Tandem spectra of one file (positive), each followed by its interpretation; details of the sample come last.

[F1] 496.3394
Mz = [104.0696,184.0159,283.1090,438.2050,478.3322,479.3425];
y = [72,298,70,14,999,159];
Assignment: Ion formula C24H51NO7P+; adduct and structure open. This scan alone may not settle the call. It comes off at 8.4 min.

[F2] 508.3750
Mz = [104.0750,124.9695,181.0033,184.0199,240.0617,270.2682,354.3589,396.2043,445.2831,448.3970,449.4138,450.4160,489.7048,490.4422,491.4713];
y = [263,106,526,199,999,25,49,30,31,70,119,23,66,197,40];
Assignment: Tentative composition C26H55NO6P+. It comes off at 9.7 min.

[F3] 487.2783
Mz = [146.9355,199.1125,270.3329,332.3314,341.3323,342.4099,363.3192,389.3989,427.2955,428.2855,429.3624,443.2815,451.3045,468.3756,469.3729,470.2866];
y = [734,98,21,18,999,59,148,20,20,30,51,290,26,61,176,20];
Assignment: Tentative composition C23H45NaO7P+. This scan alone may not settle the call. It comes off at 9.1 min.

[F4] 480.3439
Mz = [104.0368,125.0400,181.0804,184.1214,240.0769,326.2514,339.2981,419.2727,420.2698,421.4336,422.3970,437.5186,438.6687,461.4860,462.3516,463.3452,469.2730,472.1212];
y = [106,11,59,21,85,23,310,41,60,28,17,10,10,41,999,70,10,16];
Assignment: Ion formula C24H51NO6P+; adduct and structure open. This scan alone may not settle the call. Some main peaks are unassigned, so the spectrum may be mixed. It comes off at 8.1 min.

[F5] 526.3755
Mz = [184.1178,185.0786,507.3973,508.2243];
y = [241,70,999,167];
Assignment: Tentative composition C26H55NO7P+. The selected precursor is its M+2 isotope peak. It comes off at 9.0 min.

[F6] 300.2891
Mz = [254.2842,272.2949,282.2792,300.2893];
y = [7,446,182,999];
ion = ["","C17H38NO+ (loss of CO)","C18H36NO+ (loss of H2O)","precursor"]
Assignment: Ion C18H38NO2+, likely [M+H]+ of C18H37NO2; structure open. (p = 0.77). It comes off at 8.8 min.

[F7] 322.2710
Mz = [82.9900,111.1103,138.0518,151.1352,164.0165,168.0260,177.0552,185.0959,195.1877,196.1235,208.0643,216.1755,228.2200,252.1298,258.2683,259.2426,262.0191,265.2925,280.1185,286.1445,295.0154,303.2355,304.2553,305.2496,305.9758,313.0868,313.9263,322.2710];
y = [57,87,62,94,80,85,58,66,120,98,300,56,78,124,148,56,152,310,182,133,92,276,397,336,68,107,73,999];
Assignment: Ion formula C18H37NNaO2+; adduct and structure open. Another ion of the same compound would help confirm this. It comes off at 8.9 min.

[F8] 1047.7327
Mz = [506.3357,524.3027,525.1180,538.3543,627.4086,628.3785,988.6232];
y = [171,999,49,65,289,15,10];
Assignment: Ion formula C52H109N2O14P2+; adduct and structure open. This scan alone may not settle the call. Some main peaks are unassigned, so the spectrum may be mixed. It comes off at 9.0 min.

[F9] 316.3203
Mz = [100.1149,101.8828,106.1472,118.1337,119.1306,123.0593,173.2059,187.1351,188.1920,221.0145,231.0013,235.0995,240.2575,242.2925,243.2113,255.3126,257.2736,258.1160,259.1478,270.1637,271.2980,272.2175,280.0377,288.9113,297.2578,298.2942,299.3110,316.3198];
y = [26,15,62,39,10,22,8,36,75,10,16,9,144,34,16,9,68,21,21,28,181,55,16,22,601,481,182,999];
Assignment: Tentative composition C19H42NO2+. It comes off at 9.9 min.

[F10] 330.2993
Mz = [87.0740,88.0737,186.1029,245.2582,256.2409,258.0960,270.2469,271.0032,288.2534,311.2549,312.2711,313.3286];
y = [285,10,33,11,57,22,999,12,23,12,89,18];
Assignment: Tentative composition C19H40NO3+. Some main peaks are unassigned, so the spectrum may be mixed. It comes off at 9.2 min.

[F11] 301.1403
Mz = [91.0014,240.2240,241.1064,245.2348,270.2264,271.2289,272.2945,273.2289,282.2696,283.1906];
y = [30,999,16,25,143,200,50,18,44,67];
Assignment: Tentative composition C16H22NaO4+. Some main peaks are unassigned, so the spectrum may be mixed. It comes off at 9.4 min.

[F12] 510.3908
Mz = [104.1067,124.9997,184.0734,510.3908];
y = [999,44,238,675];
ion = ["C5H14NO+","C2H6O4P+","C5H15NO4P+","precursor"]
Assignment: Likely the lipid LPC O-18:0 (C26H56NO6P, [M+H]+). (p = 0.76). It comes off at 9.8 min.

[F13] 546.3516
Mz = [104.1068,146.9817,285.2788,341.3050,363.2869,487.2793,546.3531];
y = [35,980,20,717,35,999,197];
ion = ["","C2H5NaO4P+","","C21H41O3+","","C23H45NaO7P+ (loss of C3H9N)","precursor"]
Assignment: Likely the lipid LPC 18:0 (C26H54NO7P, [M+Na]+). (p = 0.74). It comes off at 8.6 min.

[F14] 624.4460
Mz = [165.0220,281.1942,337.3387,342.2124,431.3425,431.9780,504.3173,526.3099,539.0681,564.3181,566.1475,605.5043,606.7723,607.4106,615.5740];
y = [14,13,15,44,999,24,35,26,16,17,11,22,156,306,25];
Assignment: Tentative composition C35H62NO8+. Another ion of the same compound would help confirm this. It comes off at 9.4 min.

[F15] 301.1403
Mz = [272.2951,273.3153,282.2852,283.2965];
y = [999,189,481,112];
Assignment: Tentative composition C16H22NaO4+. Some main peaks are unassigned, so the spectrum may be mixed. It comes off at 8.8 min.

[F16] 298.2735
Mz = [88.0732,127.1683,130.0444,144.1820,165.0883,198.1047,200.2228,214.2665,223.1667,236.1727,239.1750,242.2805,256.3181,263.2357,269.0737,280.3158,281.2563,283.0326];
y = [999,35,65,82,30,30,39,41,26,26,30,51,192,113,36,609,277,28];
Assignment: Ion formula C18H36NO2+; adduct and structure open. It comes off at 9.3 min.

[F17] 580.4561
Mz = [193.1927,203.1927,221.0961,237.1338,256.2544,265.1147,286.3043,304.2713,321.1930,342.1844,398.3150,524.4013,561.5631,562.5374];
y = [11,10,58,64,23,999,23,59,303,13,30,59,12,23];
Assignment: Tentative composition C34H62NO6+. This scan alone may not settle the call. Some main peaks are unassigned, so the spectrum may be mixed. It comes off at 9.8 min.

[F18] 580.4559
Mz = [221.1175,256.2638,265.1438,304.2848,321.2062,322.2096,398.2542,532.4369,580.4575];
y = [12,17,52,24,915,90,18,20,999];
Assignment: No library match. Ranked ion formulas (unconfirmed): C34H62NO6+ (score 0.89, explains 86%). Under C34H62NO6+: main product ions: 321.2062 C19H29O4+, 265.1438 C15H21O4+. It comes off at 8.6 min.

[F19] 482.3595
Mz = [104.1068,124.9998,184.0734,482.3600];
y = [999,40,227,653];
ion = ["C5H14NO+","C2H6O4P+","C5H15NO4P+","precursor"]
Assignment: Likely the lipid LPC O-16:0 (C24H52NO6P, [M+H]+). (p = 0.84). It comes off at 8.1 min.

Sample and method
Organism: Homo sapiens
Method: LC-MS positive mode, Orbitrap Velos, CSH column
Material: plasma
Extract: modified Folch chloroform/methanol
Title: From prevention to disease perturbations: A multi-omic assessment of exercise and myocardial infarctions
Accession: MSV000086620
